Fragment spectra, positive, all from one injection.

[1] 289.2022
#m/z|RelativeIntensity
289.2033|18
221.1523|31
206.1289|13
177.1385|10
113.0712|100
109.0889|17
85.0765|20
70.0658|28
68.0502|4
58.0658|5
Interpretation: Small ions: 113.0712 C5H9N2O+, 85.0765 C4H9N2+, 70.0658 C4H8N+. Often a marker: 70.0658 (proline immonium); isomers are possible. tR 7.1 min.

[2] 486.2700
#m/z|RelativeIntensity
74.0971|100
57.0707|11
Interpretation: Small ions: 74.0971 C4H12N+. Tentative formulas, best first: C24H40NO9+ (score 0.52, explains 47%). tR 7.2 min.

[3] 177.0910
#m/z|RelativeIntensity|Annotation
177.0911|61|C11H13O2+ (precursor)
159.0806|100|C11H11O+
153.9370|29|
146.9617|10|
135.9267|15|
131.0856|24|C10H11+
128.9513|10|
94.9004|7|
93.0702|5|C7H9+
55.9352|6|
Interpretation: Ion C11H13O2+, likely [M+H]+ of C11H12O2; structure open. Confidence 0.85. tR 7.2 min.

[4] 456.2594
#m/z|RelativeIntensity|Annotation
217.9787|11|
74.0970|100|C4H12N+
57.0706|10|C4H9+
Interpretation: Best ion formula, uncertain: C23H38NO8+. Another ion of the same compound would help confirm this. Confidence 0.52. tR 7.2 min.

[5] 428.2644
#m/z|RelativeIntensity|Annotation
428.2665|11|C22H38NO7+ (precursor)
74.0971|100|C4H12N+
57.0705|12|C4H9+
Interpretation: Best ion formula, uncertain: C22H38NO7+. Confidence 0.57. tR 7.2 min.

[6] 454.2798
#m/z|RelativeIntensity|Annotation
74.0970|100|C4H12N+
57.0705|10|C4H9+
Interpretation: Best ion formula, uncertain: C24H40NO7+. A better scan would help confirm this. Confidence 0.70. tR 7.3 min.

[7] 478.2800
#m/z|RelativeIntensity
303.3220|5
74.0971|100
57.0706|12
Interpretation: Small ions: 74.0971 C4H12N+. Tentative formulas, best first: C26H40NO7+ (score 0.29, explains 53%). tR 7.3 min.

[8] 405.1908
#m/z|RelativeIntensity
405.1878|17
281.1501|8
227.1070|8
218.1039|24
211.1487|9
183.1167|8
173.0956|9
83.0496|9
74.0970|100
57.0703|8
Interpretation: Ion formula C22H29O7+; adduct and structure open. A better scan would help confirm this. Much of the strong signal is not assigned to this ion. tR 7.3 min.

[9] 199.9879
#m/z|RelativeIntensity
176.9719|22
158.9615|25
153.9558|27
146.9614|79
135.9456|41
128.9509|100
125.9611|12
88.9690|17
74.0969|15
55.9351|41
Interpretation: Reads as inorganic or metal-containing ion. Confidence 0.80. tR 7.4 min.

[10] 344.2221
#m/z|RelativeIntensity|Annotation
344.2222|55|C21H30NO3+ (precursor)
291.1739|9|
273.1615|11|
202.1230|29|C13H16NO+
185.0960|100|C13H13O+
157.1010|12|C12H13+
123.0805|11|C8H11O+
98.0604|32|C5H8NO+
74.0970|94|C4H12N+
57.0705|12|C4H9+
Interpretation: Best ion formula, uncertain: C21H30NO3+. Confidence 0.85. tR 7.4 min.

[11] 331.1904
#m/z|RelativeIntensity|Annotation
331.1908|53|C20H27O4+ (precursor)
313.1803|18|C20H25O3+
285.1849|17|C19H25O2+
229.1228|12|C15H17O2+
215.1069|12|C14H15O2+
203.1065|100|C13H15O2+
183.1169|14|C14H15+
171.0803|12|C12H11O+
157.1010|16|C12H13+
59.0498|14|C3H7O+
Interpretation: [M+H]+ of C20H26O4; a weak lead is 15-Hydroxy-7-oxodehydroabietic acid, CC(C)(O)c1ccc2c(c1)C(=O)CC1C(C)(C(=O)O)CCCC21C or something close to it. Confidence 0.54. tR 7.4 min.
Candidates for C20H26O4 [M+H]+, with the chance of each: 0.50 15-Hydroxy-7-oxodehydroabietic acid, CC(C)(O)c1ccc2c(c1)C(=O)CC1C(C)(C(=O)O)CCCC21C | 0.06 CC(C)c1cc2c(cc1O)C(=O)CC1C(C)(C(=O)O)CCCC21C | 0.44 something else

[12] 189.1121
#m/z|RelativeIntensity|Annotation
189.1113|13|C9H17O4+ (precursor)
161.0964|15|
157.0860|13|C8H13O3+
143.0853|11|
139.0752|13|C8H11O2+
111.0808|40|C7H11O+
105.0699|9|C8H9+
83.0861|100|C6H11+
69.0706|16|C5H9+
55.0549|20|C4H7+
Interpretation: [M+H]+ of C9H16O4; a weak lead is Azelaic acid, O=C(O)CCCCCCCC(=O)O or something close to it. Confidence 0.53. tR 7.5 min.
Candidates for C9H16O4 [M+H]+, with the chance of each: 0.08 Suberic acid monomethyl ester, COC(=O)CCCCCCC(=O)O | 0.04 Azelaic acid, O=C(O)CCCCCCCC(=O)O | 0.88 something else

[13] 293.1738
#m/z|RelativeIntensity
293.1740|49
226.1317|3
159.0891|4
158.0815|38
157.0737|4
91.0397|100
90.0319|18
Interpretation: Tentative formulas, best first: C16H22N4Na+ (score 0.77, explains 67%). Top candidate: [M+Na]+ of C16H22N4. tR 7.5 min.

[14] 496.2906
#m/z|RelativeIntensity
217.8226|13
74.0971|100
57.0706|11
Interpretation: Small ions: 74.0971 C4H12N+. Tentative formulas, best first: C26H42NO8+ (score 0.52, explains 48%). tR 7.5 min.

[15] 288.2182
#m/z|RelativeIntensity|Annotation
288.2184|100|C15H30NO4+ (precursor)
271.1932|4|
244.1810|12|
227.2004|9|C14H27O2+
137.1075|2|
109.0891|3|
106.0865|6|C4H12NO2+
88.0762|24|C4H10NO+
86.0843|3|
70.0657|2|C4H8N+
Interpretation: Best ion formula, uncertain: C15H30NO4+. Confidence 0.57. tR 7.5 min.

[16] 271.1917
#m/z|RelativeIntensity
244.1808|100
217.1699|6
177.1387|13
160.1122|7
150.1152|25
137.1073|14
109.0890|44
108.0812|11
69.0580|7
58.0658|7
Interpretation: Neutral losses: HCN to 244.1808. Small ions: 160.1122 C11H14N+, 137.1073 C8H13N2+, 108.0812 C7H10N+. tR 7.5 min.

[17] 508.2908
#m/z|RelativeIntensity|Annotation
303.3207|3|
74.0971|100|C4H12N+
57.0706|10|C4H9+
Interpretation: Best ion formula, uncertain: C27H42NO8+. A better scan would help confirm this. Confidence 0.71. tR 7.5 min.

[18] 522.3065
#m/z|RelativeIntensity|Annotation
217.8691|12|
74.0970|100|C4H12N+
57.0706|11|C4H9+
Interpretation: Best ion formula, uncertain: C28H44NO8+. Class: Carboxylic acids and derivatives. Confidence 0.89. tR 7.5 min.

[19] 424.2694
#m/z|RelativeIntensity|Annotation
303.3310|4|
101.0601|14|C5H9O2+
74.0970|100|C4H12N+
57.0705|12|C4H9+
Interpretation: Best ion formula, uncertain: C23H38NO6+. Confidence 0.56. tR 7.5 min.

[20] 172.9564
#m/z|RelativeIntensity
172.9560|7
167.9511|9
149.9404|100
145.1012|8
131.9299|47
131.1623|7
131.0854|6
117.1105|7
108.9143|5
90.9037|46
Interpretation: Reads as inorganic or metal-containing ion. Confidence 0.80. tR 7.5 min.

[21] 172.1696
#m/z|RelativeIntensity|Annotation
172.1695|100|C10H22NO+ (precursor)
149.9404|8|
148.9770|17|
130.9665|5|
130.1591|21|C8H20N+
116.1072|29|C6H14NO+
107.9508|4|
89.9404|5|
60.0451|13|C2H6NO+
57.0706|7|C4H9+
Interpretation: [M+H]+ of C10H21NO; best candidate, uncertain: N,N-Dibutylacetamide, CCCCN(CCCC)C(C)=O. Confidence 0.67. tR 7.5 min.
Candidates for C10H21NO [M+H]+, with the chance of each: 0.67 N,N-Dibutylacetamide, CCCCN(CCCC)C(C)=O | 0.33 something else

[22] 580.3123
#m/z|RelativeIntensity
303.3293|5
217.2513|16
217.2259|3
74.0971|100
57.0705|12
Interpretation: Small ions: 74.0971 C4H12N+, 57.0705 C4H9+. Tentative formulas, best first: C30H46NO10+ (score 0.38, explains 51%). tR 7.6 min.

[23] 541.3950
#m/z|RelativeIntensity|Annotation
222.9699|4|
117.0911|15|C6H13O2+
74.0971|26|
59.0498|100|C3H7O+
57.0342|7|C3H5O+
Interpretation: [M+H]+ of C27H56O10, probably PPG (9), CC(O)COC(C)COC(C)COC(C)COC(C)COC(C)COC(C)COC(C)COC(C)CO. Class: Organooxygen compounds. Confidence 0.72. tR 7.6 min.
Candidates for C27H56O10 [M+H]+, with the chance of each: 0.72 PPG (9), CC(O)COC(C)COC(C)COC(C)COC(C)COC(C)COC(C)COC(C)COC(C)CO | 0.28 something else

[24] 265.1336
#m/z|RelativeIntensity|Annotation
233.1164|6|
219.1379|6|
217.2458|7|
217.2190|11|
205.1217|4|
181.0648|100|C13H9O+
159.1169|6|
107.0857|4|
86.0606|18|C4H8NO+
58.0657|4|C3H8N+
Interpretation: Ion C17H17N2O+, likely [M+H]+ of C17H16N2O; structure open. Confidence 0.83. tR 7.7 min.
Candidates for C17H16N2O [M+H]+, with the chance of each: 0.18 N-(2-cyanopropan-2-yl)-4-phenylbenzamide, CC(C)(C#N)NC(=O)c1ccc(-c2ccccc2)cc1 | 0.82 something else

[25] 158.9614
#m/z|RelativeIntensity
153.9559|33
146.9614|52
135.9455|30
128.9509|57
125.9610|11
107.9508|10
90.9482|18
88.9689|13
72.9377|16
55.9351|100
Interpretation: Reads as inorganic or metal-containing ion. Confidence 0.80. tR 7.7 min.

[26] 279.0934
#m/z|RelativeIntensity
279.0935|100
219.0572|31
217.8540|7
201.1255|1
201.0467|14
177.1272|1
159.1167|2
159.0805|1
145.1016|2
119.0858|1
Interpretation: Best ion formula, uncertain: C18H16OP+. tR 7.8 min.

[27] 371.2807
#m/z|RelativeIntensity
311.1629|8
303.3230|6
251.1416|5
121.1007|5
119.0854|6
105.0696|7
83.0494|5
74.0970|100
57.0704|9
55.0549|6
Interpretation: Small ions: 83.0494 C5H7O+, 74.0970 C4H12N+, 57.0704 C4H9+. Tentative formulas, best first: C22H35N4O+ (score 0.18, explains 49%). tR 7.8 min.

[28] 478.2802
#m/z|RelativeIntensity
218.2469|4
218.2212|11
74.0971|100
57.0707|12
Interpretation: Small ions: 74.0971 C4H12N+. Tentative formulas, best first: C26H40NO7+ (score 0.31, explains 49%). tR 7.9 min.

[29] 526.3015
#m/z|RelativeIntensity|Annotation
303.3340|4|
74.0971|100|C4H12N+
57.0706|13|C4H9+
Interpretation: Best ion formula, uncertain: C27H44NO9+. Another ion of the same compound would help confirm this. Confidence 0.80. tR 7.9 min.

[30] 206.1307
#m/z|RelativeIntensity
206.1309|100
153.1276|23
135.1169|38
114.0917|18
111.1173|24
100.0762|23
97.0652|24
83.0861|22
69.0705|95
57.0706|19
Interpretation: Small ions: 153.1276 C10H17O+, 135.1169 C10H15+, 114.0917 C6H12NO+, 111.1173 C8H15+, 100.0762 C5H10NO+, 97.0652 C6H9O+, 83.0861 C6H11+, 69.0705 C5H9+. tR 7.9 min.

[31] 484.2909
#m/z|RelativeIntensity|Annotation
218.9088|11|
101.0602|30|C5H9O2+
74.0971|100|C4H12N+
59.0498|4|C3H7O+
57.0706|11|C4H9+
Interpretation: Best ion formula, uncertain: C25H42NO8+. A better scan would help confirm this. Confidence 0.70. tR 7.9 min.

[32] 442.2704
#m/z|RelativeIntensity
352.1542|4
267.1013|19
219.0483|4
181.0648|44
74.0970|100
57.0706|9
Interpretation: Tentative formulas, best first: C25H36N3O4+ (score 0.75, explains 73%). Top candidate: [M+H]+ of C25H35N3O4. Assuming C25H36N3O4+: assigned ions: 181.0648 C13H9O+, 74.0970 C4H12N+, 57.0706 C4H9+. tR 7.9 min.

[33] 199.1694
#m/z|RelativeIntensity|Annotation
199.1691|24|C12H23O2+ (precursor)
163.1485|13|C12H19+
123.1172|16|C9H15+
107.0859|19|C8H11+
100.0762|28|
95.0862|13|C7H11+
83.0862|19|C6H11+
81.0705|42|C6H9+
74.0971|100|
67.0549|19|C5H7+
Interpretation: Ion formula C12H23O2+; adduct and structure open. Confidence 1.00. tR 8.0 min.

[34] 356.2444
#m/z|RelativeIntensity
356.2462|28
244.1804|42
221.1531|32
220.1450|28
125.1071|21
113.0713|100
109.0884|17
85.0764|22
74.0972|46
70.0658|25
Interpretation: Small ions: 113.0713 C5H9N2O+, 85.0764 C4H9N2+. tR 8.0 min.

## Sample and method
Source given for the study: environmental samples
Mass spectrometer: Q Exactive
Run details: material: seawater dissolved organic matter (PPL extract); method: LC-MS/MS positive mode, Q Exactive; setting: CTD cast seawater
Data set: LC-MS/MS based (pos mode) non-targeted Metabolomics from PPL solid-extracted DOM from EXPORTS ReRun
